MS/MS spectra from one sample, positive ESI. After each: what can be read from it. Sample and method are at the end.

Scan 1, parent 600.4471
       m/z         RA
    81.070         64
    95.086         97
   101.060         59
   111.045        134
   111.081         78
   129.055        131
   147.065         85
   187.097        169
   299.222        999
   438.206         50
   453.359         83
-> Ion C33H62NO8+, likely [M+NH4]+ of C33H58O8; structure open. Confidence 0.84. tR 11.9 min.

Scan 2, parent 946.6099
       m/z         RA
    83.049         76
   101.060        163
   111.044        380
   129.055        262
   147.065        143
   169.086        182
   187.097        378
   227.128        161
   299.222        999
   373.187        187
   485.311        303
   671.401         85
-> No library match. No formula scored well. Small ions: 169.086 C9H13O3+, 147.065 C6H11O4+, 129.055 C6H9O3+, 111.044 C6H7O2+, 101.060 C5H9O2+. tR 11.9 min.

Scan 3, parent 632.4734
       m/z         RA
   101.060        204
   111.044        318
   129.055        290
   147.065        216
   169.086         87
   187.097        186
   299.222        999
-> Best ion formula, uncertain: C32H67NNaO9+. Another ion of the same compound would help confirm this. Confidence 0.64. tR 12.0 min.

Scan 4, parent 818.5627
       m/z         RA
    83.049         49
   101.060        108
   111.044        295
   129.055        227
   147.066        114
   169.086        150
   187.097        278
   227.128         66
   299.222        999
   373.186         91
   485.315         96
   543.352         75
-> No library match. No formula scored well. Small ions: 147.066 C6H11O4+, 129.055 C6H9O3+, 111.044 C6H7O2+, 101.060 C5H9O2+. tR 12.0 min.

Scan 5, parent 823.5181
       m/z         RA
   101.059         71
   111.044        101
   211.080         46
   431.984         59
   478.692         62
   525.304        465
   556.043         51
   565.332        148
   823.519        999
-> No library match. No formula scored well. Small ions: 111.044 C6H7O2+, 101.059 C5H9O2+. tR 12.0 min.

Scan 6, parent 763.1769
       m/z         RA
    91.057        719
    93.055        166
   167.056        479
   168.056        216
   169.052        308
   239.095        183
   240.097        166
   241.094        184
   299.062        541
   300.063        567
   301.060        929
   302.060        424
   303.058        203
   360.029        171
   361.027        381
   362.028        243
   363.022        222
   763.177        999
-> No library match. No formula scored well. Small ions: 93.055 C3H9O3+. tR 12.4 min.

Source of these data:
Acquired on: Q Exactive
Study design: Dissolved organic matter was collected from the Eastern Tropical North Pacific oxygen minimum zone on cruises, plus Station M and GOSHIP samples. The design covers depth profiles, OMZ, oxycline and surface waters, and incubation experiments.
Run type: pooled QC
Method: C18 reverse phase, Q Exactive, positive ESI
Title: Lab ETNP 2017 and 2018
Tags: DOM, marine metabolomes
Repository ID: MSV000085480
